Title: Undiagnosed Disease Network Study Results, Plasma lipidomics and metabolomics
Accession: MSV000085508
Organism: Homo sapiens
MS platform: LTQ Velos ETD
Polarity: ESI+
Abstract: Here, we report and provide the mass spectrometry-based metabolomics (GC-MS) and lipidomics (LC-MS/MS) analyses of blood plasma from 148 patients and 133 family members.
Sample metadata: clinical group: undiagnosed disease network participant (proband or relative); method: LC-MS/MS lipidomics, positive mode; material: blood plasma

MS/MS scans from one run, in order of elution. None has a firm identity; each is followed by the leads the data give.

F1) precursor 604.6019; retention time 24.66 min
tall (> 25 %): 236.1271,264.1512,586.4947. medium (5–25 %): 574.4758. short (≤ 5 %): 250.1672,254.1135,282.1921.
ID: Tentative composition C40H78NO2+. A better scan would help confirm this. Some main peaks are unassigned, so the spectrum may be mixed.

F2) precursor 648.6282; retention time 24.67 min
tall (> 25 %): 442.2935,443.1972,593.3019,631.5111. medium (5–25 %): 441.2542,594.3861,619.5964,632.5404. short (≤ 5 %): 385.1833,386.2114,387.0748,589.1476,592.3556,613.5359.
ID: Tentative composition C42H82NO3+. A better scan would help confirm this. Some main peaks are unassigned, so the spectrum may be mixed.

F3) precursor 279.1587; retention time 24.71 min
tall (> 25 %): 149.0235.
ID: C16H23O4+; most likely C16H22O4 as [M+H]+. No structure assigned. Class: Benzene and substituted derivatives. A better scan would help confirm this. Confidence 0.72.
Annotated peaks: 149.0235: C8H5O3+
Chance of each structure for C16H22O4 [M+H]+: Dibutyl phthalate, CCCCOC(=O)c1ccccc1C(=O)OCCCC (0.25); Diisobutyl phthalate, CC(C)COC(=O)c1ccccc1C(=O)OCC(C)C (0.07); Octyl hydrogen phthalate, CCCCCCCCOC(=O)c1ccccc1C(=O)O (0.06); other (0.62)

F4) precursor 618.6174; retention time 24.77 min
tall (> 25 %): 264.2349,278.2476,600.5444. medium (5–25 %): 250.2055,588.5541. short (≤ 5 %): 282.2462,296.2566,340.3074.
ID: Composition C41H80NO2+; not identified further. A better scan would help confirm this. Some main peaks are unassigned, so the spectrum may be mixed.

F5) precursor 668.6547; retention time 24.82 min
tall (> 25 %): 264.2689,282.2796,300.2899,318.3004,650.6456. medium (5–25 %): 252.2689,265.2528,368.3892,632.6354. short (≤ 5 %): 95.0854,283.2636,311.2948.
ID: Likely the lipid Cer 42:0;O3 (C42H85NO4, [M+H]+). Confidence 0.72.
Annotated peaks: 650.6456: C42H84NO3+; 632.6354: C42H82NO2+; 368.3892: C24H50NO+; 318.3004: C18H40NO3+; 300.2899: C18H38NO2+; 283.2636: C18H35O2+; 282.2796: C18H36NO+; 265.2528: C18H33O+; 264.2689: C18H34N+; 252.2689: C17H34N+

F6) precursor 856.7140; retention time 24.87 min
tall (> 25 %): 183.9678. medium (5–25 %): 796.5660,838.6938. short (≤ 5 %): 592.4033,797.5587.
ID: Tentative composition C50H99NO7P+. A better scan would help confirm this. Some main peaks are unassigned, so the spectrum may be mixed.

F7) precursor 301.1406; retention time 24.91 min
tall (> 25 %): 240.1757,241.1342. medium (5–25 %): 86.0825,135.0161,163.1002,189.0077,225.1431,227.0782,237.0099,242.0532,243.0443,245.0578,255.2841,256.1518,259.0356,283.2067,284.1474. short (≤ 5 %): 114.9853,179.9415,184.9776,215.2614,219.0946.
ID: Composition C16H22NaO4+; not identified further. This ion alone may not settle the call. Some main peaks are unassigned, so the spectrum may be mixed.

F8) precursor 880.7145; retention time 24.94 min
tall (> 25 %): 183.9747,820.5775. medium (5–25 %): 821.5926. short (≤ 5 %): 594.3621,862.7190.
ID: Tentative composition C52H99NO7P+. A better scan would help confirm this. Some main peaks are unassigned, so the spectrum may be mixed.

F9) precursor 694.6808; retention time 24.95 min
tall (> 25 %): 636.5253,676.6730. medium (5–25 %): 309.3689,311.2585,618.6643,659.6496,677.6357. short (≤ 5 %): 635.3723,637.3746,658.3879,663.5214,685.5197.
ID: Tentative composition C43H88N3O3+. Confidence 0.52.
Annotated peaks: 676.6730: C43H86N3O2+; 311.2585: C19H35O3+
Chance of each structure for C43H87N3O3 [M+H]+: CCCCCCCCCCCCCCCCCC(=O)NCCN(CCCO)CCNC(=O)CCCCCCCCCCCCCCCCC (0.18); other (0.82)

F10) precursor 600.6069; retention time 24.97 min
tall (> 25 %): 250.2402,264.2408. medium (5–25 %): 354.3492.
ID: Tentative composition C41H78NO+. A better scan would help confirm this. Some main peaks are unassigned, so the spectrum may be mixed.

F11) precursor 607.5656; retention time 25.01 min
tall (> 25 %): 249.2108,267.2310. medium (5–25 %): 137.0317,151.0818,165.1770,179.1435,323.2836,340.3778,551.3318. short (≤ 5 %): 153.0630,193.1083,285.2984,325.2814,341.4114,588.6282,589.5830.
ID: Composition C39H75O4+; not identified further. A better scan would help confirm this.

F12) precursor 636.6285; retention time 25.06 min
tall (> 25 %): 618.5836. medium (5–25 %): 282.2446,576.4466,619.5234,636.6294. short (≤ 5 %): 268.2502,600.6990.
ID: Tentative composition C41H82NO3+. A better scan would help confirm this. Some main peaks are unassigned, so the spectrum may be mixed.

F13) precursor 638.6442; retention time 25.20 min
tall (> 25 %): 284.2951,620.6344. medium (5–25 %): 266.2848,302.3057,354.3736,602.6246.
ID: Likely the lipid Cer 41:0;O2 (C41H83NO3, [M+H]+). Confidence 0.82.
Annotated peaks: 620.6344: C41H82NO2+; 602.6246: C41H80NO+; 354.3736: C23H48NO+; 302.3057: C18H40NO2+; 284.2951: C18H38NO+; 266.2848: C18H36N+

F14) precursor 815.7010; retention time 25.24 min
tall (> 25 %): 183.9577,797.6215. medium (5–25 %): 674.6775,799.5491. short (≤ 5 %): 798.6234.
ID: Composition C47H96N2O6P+; not identified further. Some main peaks are unassigned, so the spectrum may be mixed.

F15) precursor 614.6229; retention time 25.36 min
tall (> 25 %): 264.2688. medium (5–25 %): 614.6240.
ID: Likely the lipid Cer 42:1;O2 (C42H83NO3, [M+H-2H2O]+). Confidence 0.88.
Annotated peaks: 614.6240: precursor; 264.2688: C18H34N+

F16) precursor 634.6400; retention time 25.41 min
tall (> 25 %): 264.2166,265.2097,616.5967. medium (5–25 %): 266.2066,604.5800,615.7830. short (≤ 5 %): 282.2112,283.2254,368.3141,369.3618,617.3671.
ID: Tentative composition C42H82NO2+. What was isolated is the M+2 isotope of that ion.

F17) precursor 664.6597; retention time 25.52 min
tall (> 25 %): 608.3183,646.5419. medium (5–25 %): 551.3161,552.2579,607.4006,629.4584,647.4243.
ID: Tentative composition C43H86NO3+. A better scan would help confirm this. Some main peaks are unassigned, so the spectrum may be mixed.

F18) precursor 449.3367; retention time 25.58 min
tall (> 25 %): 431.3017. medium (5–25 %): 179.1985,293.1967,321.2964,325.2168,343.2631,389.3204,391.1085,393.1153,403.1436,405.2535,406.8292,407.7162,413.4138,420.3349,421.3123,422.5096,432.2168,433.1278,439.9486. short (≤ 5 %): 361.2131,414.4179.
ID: Tentative composition C26H45N2O4+.

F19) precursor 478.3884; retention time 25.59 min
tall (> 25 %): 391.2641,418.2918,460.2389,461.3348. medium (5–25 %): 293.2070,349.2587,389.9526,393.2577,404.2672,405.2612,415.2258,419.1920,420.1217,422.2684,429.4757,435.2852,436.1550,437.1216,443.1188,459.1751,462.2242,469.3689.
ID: Tentative composition C29H52NO4+. Some main peaks are unassigned, so the spectrum may be mixed.

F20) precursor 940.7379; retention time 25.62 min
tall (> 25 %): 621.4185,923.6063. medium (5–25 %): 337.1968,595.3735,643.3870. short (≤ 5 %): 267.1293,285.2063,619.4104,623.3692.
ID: Tentative composition C61H98NO6+.

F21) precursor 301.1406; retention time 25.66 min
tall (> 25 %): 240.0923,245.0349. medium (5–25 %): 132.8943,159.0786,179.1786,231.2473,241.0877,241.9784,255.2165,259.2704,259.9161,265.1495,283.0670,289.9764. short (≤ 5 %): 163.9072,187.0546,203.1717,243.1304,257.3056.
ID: Tentative composition C16H22NaO4+. A better scan would help confirm this. Some main peaks are unassigned, so the spectrum may be mixed.

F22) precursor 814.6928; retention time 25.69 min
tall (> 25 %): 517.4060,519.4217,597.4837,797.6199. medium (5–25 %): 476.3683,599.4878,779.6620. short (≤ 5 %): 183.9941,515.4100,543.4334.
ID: Composition C51H92NO6+; not identified further. A better scan would help confirm this. Some main peaks are unassigned, so the spectrum may be mixed.
